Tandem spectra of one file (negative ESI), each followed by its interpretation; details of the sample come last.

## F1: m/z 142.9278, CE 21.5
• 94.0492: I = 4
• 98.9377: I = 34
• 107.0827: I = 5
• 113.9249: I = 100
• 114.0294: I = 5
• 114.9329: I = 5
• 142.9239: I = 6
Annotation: Likely inorganic or metal-containing ion. This scan alone may not settle the call. Estimated probability 0.78. It comes off at 202 s.

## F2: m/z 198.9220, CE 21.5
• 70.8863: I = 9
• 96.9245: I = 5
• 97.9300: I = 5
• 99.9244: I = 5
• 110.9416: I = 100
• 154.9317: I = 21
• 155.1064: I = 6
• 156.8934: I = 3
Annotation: Likely inorganic or metal-containing ion. Estimated probability 0.80. It comes off at 212 s.

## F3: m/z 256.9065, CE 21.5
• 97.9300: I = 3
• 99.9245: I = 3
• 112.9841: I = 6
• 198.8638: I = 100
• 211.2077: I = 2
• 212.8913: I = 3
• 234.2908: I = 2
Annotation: Likely inorganic or metal-containing ion. This scan alone may not settle the call. Estimated probability 0.78. The spectrum may be mixed. It comes off at 208 s.

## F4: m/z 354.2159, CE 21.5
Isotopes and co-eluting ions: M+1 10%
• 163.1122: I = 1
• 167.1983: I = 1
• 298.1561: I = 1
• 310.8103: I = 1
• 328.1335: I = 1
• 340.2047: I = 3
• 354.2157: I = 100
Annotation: Composition C23H29O3-; not identified further. The selected precursor is its M+1 isotope peak. It comes off at 200 s.

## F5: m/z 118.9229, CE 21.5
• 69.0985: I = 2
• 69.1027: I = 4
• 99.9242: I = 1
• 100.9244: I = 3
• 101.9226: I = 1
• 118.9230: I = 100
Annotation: Likely inorganic or metal-containing ion. This scan alone may not settle the call. Estimated probability 0.78. It comes off at 213 s.

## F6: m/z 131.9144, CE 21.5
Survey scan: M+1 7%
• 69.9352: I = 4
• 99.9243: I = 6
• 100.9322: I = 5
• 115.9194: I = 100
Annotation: Likely inorganic or metal-containing ion. This scan alone may not settle the call. Estimated probability 0.78. It comes off at 206 s.

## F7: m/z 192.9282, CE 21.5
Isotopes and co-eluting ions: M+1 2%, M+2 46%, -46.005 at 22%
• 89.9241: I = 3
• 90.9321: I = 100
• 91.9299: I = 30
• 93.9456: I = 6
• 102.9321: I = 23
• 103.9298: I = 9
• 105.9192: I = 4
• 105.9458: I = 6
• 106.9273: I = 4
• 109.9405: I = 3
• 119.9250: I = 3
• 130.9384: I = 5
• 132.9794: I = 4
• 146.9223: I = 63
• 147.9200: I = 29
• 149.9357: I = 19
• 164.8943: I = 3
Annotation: Likely inorganic or metal-containing ion. Estimated probability 0.80. It comes off at 202 s.

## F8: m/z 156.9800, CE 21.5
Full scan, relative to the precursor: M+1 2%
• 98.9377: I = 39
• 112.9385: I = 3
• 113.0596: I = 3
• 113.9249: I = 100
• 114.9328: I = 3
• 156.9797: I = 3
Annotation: Likely inorganic or metal-containing ion. Estimated probability 0.80. It comes off at 201 s.

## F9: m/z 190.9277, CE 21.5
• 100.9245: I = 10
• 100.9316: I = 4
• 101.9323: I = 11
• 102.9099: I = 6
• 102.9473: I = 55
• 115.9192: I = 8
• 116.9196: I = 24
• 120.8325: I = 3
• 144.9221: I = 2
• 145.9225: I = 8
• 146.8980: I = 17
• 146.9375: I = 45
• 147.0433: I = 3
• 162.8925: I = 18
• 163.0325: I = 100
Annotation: Likely inorganic or metal-containing ion. Estimated probability 0.80. The spectrum may be mixed. It comes off at 213 s.

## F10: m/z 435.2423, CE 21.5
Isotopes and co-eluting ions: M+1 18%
• 147.0552: I = 1
• 152.9850: I = 13
• 162.0270: I = 1
• 163.0326: I = 4
• 281.2484: I = 23 = C18H33O2-
• 372.4043: I = 2
• 390.9845: I = 2
• 435.2422: I = 100 = precursor
Annotation: Best ion formula, uncertain: C21H39O7S-. This scan alone may not settle the call. Estimated probability 0.70. It comes off at 210 s.

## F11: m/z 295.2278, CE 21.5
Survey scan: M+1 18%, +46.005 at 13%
• 158.9742: I = 1
• 171.1018: I = 2 = C9H15O3-
• 185.1177: I = 1 = C10H17O3-
• 195.1385: I = 2 = C12H19O2-
• 277.1830: I = 1
• 277.2169: I = 6 = C18H29O2- (loss of H2O)
• 295.2278: I = 100 = precursor
Annotation: Ion C18H31O3-, likely [M-H]- of C18H32O3; structure open. Estimated probability 0.96. It comes off at 203 s.

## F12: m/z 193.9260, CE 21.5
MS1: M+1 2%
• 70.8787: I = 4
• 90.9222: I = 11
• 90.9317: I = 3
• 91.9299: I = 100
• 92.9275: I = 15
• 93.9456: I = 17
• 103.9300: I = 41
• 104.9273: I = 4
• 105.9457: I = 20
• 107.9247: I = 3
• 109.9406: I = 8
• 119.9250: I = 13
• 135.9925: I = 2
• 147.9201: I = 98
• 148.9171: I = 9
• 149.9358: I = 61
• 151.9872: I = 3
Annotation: Likely inorganic or metal-containing ion. Estimated probability 0.80. It comes off at 210 s.

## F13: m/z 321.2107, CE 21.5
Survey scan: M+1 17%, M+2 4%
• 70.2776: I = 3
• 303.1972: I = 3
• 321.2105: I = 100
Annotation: Best ion formula, uncertain: C16H33O4S-. This scan alone may not settle the call. It comes off at 204 s.

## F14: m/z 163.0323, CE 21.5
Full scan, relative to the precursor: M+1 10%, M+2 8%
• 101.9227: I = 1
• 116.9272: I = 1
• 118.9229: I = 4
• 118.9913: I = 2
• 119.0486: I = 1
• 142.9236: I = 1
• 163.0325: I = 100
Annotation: Likely inorganic or metal-containing ion. Estimated probability 0.80. It comes off at 204 s.

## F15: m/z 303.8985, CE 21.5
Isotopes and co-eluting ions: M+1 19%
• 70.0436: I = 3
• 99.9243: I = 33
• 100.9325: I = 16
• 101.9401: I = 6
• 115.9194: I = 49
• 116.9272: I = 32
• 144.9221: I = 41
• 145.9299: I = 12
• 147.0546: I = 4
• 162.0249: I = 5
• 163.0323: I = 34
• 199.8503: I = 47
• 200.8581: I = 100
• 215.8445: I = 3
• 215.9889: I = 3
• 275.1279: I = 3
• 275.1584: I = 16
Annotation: Likely inorganic or metal-containing ion. Estimated probability 0.80. It comes off at 211 s.

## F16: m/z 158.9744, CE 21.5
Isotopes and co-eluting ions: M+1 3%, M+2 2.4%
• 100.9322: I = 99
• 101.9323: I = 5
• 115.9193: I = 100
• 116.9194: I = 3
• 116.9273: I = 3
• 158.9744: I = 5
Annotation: Likely inorganic or metal-containing ion. Estimated probability 0.80. It comes off at 200 s.

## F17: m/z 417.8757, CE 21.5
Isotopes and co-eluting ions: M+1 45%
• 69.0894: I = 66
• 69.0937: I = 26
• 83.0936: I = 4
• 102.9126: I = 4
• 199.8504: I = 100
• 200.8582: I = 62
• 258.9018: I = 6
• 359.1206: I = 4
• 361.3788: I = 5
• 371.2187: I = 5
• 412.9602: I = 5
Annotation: Likely inorganic or metal-containing ion. Estimated probability 0.80. It comes off at 209 s.

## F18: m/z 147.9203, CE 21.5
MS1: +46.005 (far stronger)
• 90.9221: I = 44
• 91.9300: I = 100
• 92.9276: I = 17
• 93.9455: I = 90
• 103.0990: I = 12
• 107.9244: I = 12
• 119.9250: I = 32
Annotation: Likely inorganic or metal-containing ion. Estimated probability 0.80. It comes off at 207 s.

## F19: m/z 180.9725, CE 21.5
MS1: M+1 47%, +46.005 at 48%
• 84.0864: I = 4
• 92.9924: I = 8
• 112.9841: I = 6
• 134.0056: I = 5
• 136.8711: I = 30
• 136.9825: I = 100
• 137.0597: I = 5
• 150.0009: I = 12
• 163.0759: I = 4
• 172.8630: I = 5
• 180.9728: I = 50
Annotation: Likely inorganic or metal-containing ion. Estimated probability 0.80. It comes off at 201 s.

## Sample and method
Organism: Solanum lycopersicum
Instrument: Thermo Q Exactive Plus Orbitrap
Material: roots
Extract: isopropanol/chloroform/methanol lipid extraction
Treatment: control (no waterlogging)
Strain: Moneymaker
Method: C30 reversed phase, negative mode
Run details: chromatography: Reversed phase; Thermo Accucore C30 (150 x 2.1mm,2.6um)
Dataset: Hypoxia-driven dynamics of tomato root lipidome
